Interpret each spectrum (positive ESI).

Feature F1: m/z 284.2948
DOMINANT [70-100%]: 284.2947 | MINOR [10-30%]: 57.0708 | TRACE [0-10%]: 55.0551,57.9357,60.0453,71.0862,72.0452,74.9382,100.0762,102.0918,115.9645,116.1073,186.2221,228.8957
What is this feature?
Tentatively N,N-dimethylhexadecanamide, CCCCCCCCCCCCCCCC(=O)N(C)C or a related isomer (C18H37NO, [M+H]+). Class: Fatty Acyls. Confidence 0.58. tR 661 s. CE 60.
Candidates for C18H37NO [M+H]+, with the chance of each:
- N,N-dimethylhexadecanamide, CCCCCCCCCCCCCCCC(=O)N(C)C (0.58)
- other (0.42)
Fragment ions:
- 284.2947: C18H38NO+ precursor
- 186.2221: C12H28N+ loss of C6H10O
- 116.1073: C6H14NO+
- 102.0918: C5H12NO+
- 100.0762: C5H10NO+
- 72.0452: C3H6NO+
- 71.0862: C5H11+
- 60.0453: C2H6NO+
- 57.0708: C4H9+
- 55.0551: C4H7+

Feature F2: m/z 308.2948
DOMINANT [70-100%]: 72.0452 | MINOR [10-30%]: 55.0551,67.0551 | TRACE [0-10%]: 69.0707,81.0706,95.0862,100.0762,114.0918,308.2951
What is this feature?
Tentatively the lipid FA 18:2 amide of dimethylamine (C20H37NO, [M+H]+). Confidence 0.65. tR 663 s. CE 60.
Fragment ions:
- 308.2951: C20H38NO+ precursor
- 114.0918: C6H12NO+
- 100.0762: C5H10NO+
- 95.0862: C7H11+
- 81.0706: C6H9+
- 72.0452: C3H6NO+
- 69.0707: C5H9+
- 67.0551: C5H7+
- 55.0551: C4H7+

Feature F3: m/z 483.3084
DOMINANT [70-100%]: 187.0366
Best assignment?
No confident formula. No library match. tR 663 s. CE 60.

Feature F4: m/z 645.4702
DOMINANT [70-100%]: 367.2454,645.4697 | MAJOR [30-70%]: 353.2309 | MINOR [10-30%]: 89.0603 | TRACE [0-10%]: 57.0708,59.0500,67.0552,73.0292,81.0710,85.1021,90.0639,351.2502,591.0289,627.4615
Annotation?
Tentative composition C37H66NaO7+. tR 667 s. CE 60.

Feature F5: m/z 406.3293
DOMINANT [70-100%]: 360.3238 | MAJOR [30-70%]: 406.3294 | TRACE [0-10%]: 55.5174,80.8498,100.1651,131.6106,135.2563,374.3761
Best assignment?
Ion formula C23H45NNaO3+; adduct and structure open. A better scan would help confirm this. tR 674 s. CE 60.

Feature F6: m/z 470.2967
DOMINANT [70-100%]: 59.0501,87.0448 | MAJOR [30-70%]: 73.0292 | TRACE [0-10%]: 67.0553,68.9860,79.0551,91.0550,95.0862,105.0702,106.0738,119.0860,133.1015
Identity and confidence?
Tentative composition C21H44NO10+. Confidence 0.57. tR 675 s. CE 60.
Fragment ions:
- 133.1015: C10H13+
- 119.0860: C9H11+
- 105.0702: C8H9+
- 95.0862: C7H11+
- 91.0550: C7H7+
- 87.0448: C4H7O2+
- 79.0551: C6H7+
- 73.0292: C3H5O2+
- 67.0553: C5H7+
- 59.0501: C3H7O+

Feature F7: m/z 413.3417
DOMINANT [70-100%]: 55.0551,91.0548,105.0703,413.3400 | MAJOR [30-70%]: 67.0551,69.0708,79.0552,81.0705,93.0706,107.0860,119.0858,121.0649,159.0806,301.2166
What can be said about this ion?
Small ions: 121.0649 C8H9O+, 119.0858 C9H11+, 107.0860 C8H11+, 105.0703 C8H9+, 93.0706 C7H9+, 91.0548 C7H7+, 81.0705 C6H9+, 79.0552 C6H7+. Commonly read as 91.0548 (benzyl or tropylium), though other structures fit. No confident formula. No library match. tR 676 s. CE 60.

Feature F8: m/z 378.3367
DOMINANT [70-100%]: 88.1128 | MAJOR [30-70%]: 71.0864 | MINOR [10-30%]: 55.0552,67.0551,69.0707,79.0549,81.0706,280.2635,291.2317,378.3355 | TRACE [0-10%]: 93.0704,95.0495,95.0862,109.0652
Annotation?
Likely formula C24H43NO2 ([M+H]+, ion C24H44NO2+). Class: Fatty Acyls. Confidence 0.86. tR 678 s. CE 60.
Fragment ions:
- 378.3355: C24H44NO2+ precursor
- 109.0652: C7H9O+
- 95.0862: C7H11+
- 95.0495: C6H7O+
- 93.0704: C7H9+
- 88.1128: C5H14N+
- 81.0706: C6H9+
- 79.0549: C6H7+
- 71.0864: C5H11+
- 69.0707: C5H9+
- 67.0551: C5H7+
- 55.0552: C4H7+

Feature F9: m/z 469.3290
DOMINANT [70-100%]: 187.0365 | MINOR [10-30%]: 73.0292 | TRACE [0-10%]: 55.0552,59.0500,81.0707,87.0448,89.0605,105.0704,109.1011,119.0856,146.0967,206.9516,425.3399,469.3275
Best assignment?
Small ions: 146.0967 C10H12N+, 119.0856 C9H11+, 105.0704 C8H9+, 89.0605 C4H9O2+, 87.0448 C4H7O2+, 81.0707 C6H9+, 73.0292 C3H5O2+. No confident formula. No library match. tR 680 s. CE 60.

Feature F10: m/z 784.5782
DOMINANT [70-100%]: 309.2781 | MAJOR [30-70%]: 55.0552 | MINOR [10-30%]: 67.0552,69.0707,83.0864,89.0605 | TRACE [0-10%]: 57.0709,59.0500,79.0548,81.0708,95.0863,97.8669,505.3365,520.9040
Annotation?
Likely formula C40H78O13 ([M+NH4]+, ion C40H82NO13+). Confidence 0.90. tR 682 s. CE 60.
Candidates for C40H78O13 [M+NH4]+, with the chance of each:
- CCCCCCCCC=CCCCCCCCC(=O)OCCOCCOCCOCCOCCOCCOCCOCCOCCOCCOCCO (in silico) (0.21)
- other (0.79)
Fragment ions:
- 95.0863: C7H11+
- 89.0605: C4H9O2+
- 83.0864: C6H11+
- 81.0708: C6H9+
- 79.0548: C6H7+
- 69.0707: C5H9+
- 67.0552: C5H7+
- 59.0500: C3H7O+
- 57.0709: C4H9+
- 55.0552: C4H7+

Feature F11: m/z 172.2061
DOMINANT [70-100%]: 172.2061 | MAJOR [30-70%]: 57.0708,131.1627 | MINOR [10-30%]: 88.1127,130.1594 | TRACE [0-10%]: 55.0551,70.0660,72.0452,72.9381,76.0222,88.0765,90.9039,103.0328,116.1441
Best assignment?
Likely formula C11H25N ([M+H]+, ion C11H26N+). Class: Organonitrogen compounds. Confidence 0.98. tR 684 s. CE 60.
Candidates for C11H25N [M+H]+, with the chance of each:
- Iproheptine, CC(C)CCCC(C)NC(C)C (0.40)
- 3-methyl-N-pentan-2-ylpentan-2-amine, CCCC(C)NC(C)C(C)CC (0.05)
- undecan-1-amine, CCCCCCCCCCCN (0.03)
- other (0.52)
Fragment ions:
- 172.2061: C11H26N+ precursor
- 130.1594: C8H20N+ loss of C3H6
- 116.1441: C7H18N+ loss of C4H8
- 88.1127: C5H14N+ loss of C6H12
- 57.0708: C4H9+
- 55.0551: C4H7+

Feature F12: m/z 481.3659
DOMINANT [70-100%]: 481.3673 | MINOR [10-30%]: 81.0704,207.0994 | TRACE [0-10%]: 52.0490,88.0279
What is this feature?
Tentative composition C30H50NaO3+. A better scan would help confirm this. Confidence 0.69. tR 684 s. CE 60.
Fragment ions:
- 481.3673: C30H50NaO3+ precursor
- 207.0994: C10H16NaO3+
- 81.0704: C6H9+

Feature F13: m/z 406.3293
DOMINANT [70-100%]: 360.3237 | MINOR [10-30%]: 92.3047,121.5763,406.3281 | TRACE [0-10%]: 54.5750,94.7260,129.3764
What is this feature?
Ion formula C23H45NNaO3+; adduct and structure open. A better scan would help confirm this. tR 686 s. CE 60.

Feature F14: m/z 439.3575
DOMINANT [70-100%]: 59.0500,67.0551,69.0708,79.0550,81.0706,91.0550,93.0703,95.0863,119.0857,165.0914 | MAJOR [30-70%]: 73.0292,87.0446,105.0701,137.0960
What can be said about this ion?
Tentative composition C30H47O2+. Confidence 0.84. tR 691 s. CE 60.
Fragment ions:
- 165.0914: C10H13O2+
- 137.0960: C9H13O+
- 119.0857: C9H11+
- 105.0701: C8H9+
- 95.0863: C7H11+
- 93.0703: C7H9+
- 91.0550: C7H7+
- 87.0446: C4H7O2+
- 81.0706: C6H9+
- 79.0550: C6H7+
- 73.0292: C3H5O2+
- 69.0708: C5H9+
- 67.0551: C5H7+
- 59.0500: C3H7O+

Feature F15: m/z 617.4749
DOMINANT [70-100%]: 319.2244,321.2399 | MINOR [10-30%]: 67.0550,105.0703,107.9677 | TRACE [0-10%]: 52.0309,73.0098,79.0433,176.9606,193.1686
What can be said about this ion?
Small ions: 105.0703 C8H9+, 67.0550 C5H7+. No confident formula. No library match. tR 693 s. CE 60.

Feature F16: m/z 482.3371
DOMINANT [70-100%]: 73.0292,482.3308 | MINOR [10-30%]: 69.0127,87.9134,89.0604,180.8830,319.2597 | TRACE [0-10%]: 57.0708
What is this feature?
Small ions: 89.0604 C4H9O2+, 73.0292 C3H5O2+. Commonly read as 89.0604 (polyethylene glycol unit), though other structures fit. No confident formula. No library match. tR 695 s. CE 60.

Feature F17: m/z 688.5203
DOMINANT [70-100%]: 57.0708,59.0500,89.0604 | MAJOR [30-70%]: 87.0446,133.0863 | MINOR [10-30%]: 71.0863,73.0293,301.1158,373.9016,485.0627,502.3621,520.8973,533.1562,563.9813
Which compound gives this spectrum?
Likely formula C34H70O12 ([M+NH4]+, ion C34H74NO12+). Class: Organooxygen compounds. Confidence 0.78. tR 697 s. CE 60.
Candidates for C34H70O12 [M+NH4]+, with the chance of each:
- CCCCCCCCCCCCOCCOCCOCCOCCOCCOCCOCCOCCOCCOCCOCCO (0.44)
- other (0.56)
Fragment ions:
- 133.0863: C6H13O3+
- 89.0604: C4H9O2+
- 87.0446: C4H7O2+
- 73.0293: C3H5O2+
- 71.0863: C5H11+
- 59.0500: C3H7O+
- 57.0708: C4H9+

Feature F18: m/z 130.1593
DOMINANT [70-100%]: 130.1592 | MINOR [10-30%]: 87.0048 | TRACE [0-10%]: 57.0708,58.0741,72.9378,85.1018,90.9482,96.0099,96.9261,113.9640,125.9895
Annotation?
Tentative composition C8H20N+. tR 699 s. CE 60.

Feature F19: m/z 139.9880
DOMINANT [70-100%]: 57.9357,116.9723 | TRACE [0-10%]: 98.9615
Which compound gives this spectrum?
Reads as inorganic or metal-containing ion. Confidence 0.80. tR 701 s. CE 60.

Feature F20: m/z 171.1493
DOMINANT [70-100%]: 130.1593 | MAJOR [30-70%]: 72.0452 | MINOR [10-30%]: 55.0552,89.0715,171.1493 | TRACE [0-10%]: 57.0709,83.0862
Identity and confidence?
Tentatively 3-Cyclohexyl-1,1-dimethylurea, CN(C)C(=O)NC1CCCCC1 (C9H18N2O, [M+H]+). Much of the strong signal is not assigned to this ion. tR 701 s. CE 60.

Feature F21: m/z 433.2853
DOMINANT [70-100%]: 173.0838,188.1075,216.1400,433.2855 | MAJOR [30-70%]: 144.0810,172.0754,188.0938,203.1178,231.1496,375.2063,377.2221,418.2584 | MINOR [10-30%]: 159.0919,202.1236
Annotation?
Likely CCOc1ccc2c(c1)C(C)=CC(C)(C)N2c1cc(OCC)cc2c1NC(C)(C)C=C2C (C28H36N2O2, [M+H]+). Confidence 0.73. tR 701 s. CE 60.
Candidates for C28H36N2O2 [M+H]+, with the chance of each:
- CCOc1ccc2c(c1)C(C)=CC(C)(C)N2c1cc(OCC)cc2c1NC(C)(C)C=C2C (0.73)
- other (0.27)
Fragment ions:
- 433.2855: C28H37N2O2+ precursor
- 231.1496: C14H19N2O+
- 216.1400: C14H18NO+
- 202.1236: C13H16NO+
- 188.1075: C12H14NO+
- 173.0838: C11H11NO+•
- 159.0919: C10H11N2+
- 144.0810: C10H10N+

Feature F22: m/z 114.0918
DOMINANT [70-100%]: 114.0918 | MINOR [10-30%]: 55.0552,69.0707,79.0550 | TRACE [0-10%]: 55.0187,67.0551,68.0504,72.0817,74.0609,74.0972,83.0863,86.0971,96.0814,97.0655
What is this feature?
Likely Caprolactam, OC1=NCCCCC1 (C6H11NO, [M+H]+). Confidence 0.71. tR 701 s. CE 60.
Candidates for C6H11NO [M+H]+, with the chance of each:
- Caprolactam, OC1=NCCCCC1 (0.71)
- Cyclohexanone oxime, ON=C1CCCCC1 (0.07)
- other (0.22)
Fragment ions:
- 114.0918: C6H12NO+ precursor
- 97.0655: C6H9O+ loss of NH3
- 96.0814: C6H10N+ loss of H2O
- 86.0971: C5H12N+ loss of CO
- 79.0550: C6H7+ loss of H2O + NH3
- 74.0609: C3H8NO+ loss of C3H4
- 72.0817: C4H10N+ loss of C2H2O
- 69.0707: C5H9+ loss of CH3NO
- 68.0504: C4H6N+ loss of C2H6O
- 67.0551: C5H7+ loss of CH5NO
- 55.0552: C4H7+ loss of C2H5NO
- 55.0187: C3H3O+ loss of C3H9N

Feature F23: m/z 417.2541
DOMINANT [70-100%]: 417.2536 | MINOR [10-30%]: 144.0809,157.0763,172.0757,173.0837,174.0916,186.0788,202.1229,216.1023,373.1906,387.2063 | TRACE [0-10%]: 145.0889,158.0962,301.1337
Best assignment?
Small ions: 157.0763 C10H9N2+, 144.0809 C10H10N+. No confident formula. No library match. tR 703 s. CE 60.

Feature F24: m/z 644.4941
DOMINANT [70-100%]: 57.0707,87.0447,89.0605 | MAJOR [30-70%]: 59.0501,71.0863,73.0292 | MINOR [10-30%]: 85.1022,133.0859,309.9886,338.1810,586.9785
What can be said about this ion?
Likely formula C32H66O11 ([M+NH4]+, ion C32H70NO11+). Confidence 0.76. tR 706 s. CE 60.
Candidates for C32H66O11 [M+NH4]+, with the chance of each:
- CCCCCCCCCCCCOCCOCCOCCOCCOCCOCCOCCOCCOCCOCCO (0.62)
- other (0.38)
Fragment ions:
- 133.0859: C6H13O3+
- 89.0605: C4H9O2+
- 87.0447: C4H7O2+
- 85.1022: C6H13+
- 73.0292: C3H5O2+
- 71.0863: C5H11+
- 59.0501: C3H7O+
- 57.0707: C4H9+

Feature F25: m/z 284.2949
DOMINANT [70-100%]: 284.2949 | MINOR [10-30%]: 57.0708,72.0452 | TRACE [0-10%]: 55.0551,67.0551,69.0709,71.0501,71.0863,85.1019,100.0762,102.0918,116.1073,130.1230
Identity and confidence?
Tentatively N,N-dimethylhexadecanamide, CCCCCCCCCCCCCCCC(=O)N(C)C or a related isomer (C18H37NO, [M+H]+). Class: Fatty Acyls. Confidence 0.63. tR 708 s. CE 60.
Candidates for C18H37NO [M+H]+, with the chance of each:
- N,N-dimethylhexadecanamide, CCCCCCCCCCCCCCCC(=O)N(C)C (0.63)
- other (0.37)
Fragment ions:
- 284.2949: C18H38NO+ precursor
- 130.1230: C7H16NO+
- 116.1073: C6H14NO+
- 102.0918: C5H12NO+
- 100.0762: C5H10NO+
- 85.1019: C6H13+
- 72.0452: C3H6NO+
- 71.0863: C5H11+
- 71.0501: C4H7O+
- 69.0709: C5H9+
- 67.0551: C5H7+
- 57.0708: C4H9+
- 55.0551: C4H7+

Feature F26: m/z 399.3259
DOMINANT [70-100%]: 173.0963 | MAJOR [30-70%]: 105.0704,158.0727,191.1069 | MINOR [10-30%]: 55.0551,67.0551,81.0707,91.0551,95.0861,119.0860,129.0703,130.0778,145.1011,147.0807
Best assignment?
Tentatively CC(C)CCCC(C)C1CCC2C3=C(CCC21C)C1(C)CCC(O)CC1=CC3=O or a related isomer (C27H42O2, [M+H]+). Class: Steroids and steroid derivatives. Confidence 0.51. tR 708 s. CE 60.
Candidates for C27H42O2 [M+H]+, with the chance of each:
- CC(C)CCCC(C)C1CCC2C3=C(CCC21C)C1(C)CCC(O)CC1=CC3=O (0.19)
- CC1=C(C=CC2=CCCC3(C)C2CCC3C(C)CCCC(C)C)CC(O)CC1=O (0.06)
- CC(C)CCCC(C)C1CCC2C3C=CC4=CC(=O)CC(O)C4(C)C3CCC12C (0.06)
- other (0.69)
Fragment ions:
- 191.1069: C12H15O2+
- 173.0963: C12H13O+
- 158.0727: C11H10O+•
- 147.0807: C10H11O+
- 145.1011: C11H13+
- 130.0778: C10H10+•
- 129.0703: C10H9+
- 119.0860: C9H11+
- 105.0704: C8H9+
- 95.0861: C7H11+
- 91.0551: C7H7+
- 81.0707: C6H9+
- 67.0551: C5H7+
- 55.0551: C4H7+

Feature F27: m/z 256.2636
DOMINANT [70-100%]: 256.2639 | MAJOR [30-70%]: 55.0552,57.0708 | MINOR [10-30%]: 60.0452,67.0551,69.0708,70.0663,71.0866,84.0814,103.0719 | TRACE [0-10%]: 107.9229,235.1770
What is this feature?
Likely formula C16H33NO ([M+H]+, ion C16H34NO+). Confidence 0.81. tR 708 s. CE 60.
Fragment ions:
- 256.2639: C16H34NO+ precursor
- 84.0814: C5H10N+
- 71.0866: C5H11+
- 70.0663: C4H8N+
- 69.0708: C5H9+
- 67.0551: C5H7+
- 60.0452: C2H6NO+
- 57.0708: C4H9+
- 55.0552: C4H7+

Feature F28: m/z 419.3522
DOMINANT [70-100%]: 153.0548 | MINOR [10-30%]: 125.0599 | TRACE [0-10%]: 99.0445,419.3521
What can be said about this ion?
Likely formula C27H46O3 ([M+H]+, ion C27H47O3+). Confidence 0.89. tR 710 s. CE 60.
Candidates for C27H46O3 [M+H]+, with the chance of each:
- CCCCCCCCCCCCCCCCCCCCC1=CC(=O)C=C(OC)C1=O (in silico) (0.08)
- COc1c(O)cc(O)cc1CCC(C)CCCC(C)CCCC(C)CCC=C(C)C (0.04)
- other (0.88)
Fragment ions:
- 419.3521: C27H47O3+ precursor
- 153.0548: C8H9O3+
- 125.0599: C7H9O2+
- 99.0445: C5H7O2+

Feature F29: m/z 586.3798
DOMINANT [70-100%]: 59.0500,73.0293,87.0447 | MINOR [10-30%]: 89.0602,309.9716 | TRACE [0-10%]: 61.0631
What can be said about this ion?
Tentative composition C27H56NO12+. The call may need more than this one scan. Confidence 0.81. tR 712 s. CE 60.
Fragment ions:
- 89.0602: C4H9O2+
- 87.0447: C4H7O2+
- 73.0293: C3H5O2+
- 59.0500: C3H7O+

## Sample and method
Source: Rattus norvegicus
Acquired on: Thermo Q Exactive Orbitrap
Preparation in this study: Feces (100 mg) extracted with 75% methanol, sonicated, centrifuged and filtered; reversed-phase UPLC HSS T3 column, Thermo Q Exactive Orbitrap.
Treatment: normal saline (CCl4 model control)
Material: feces
Health: CCl4-induced liver fibrosis
Time: 2 weeks
Sample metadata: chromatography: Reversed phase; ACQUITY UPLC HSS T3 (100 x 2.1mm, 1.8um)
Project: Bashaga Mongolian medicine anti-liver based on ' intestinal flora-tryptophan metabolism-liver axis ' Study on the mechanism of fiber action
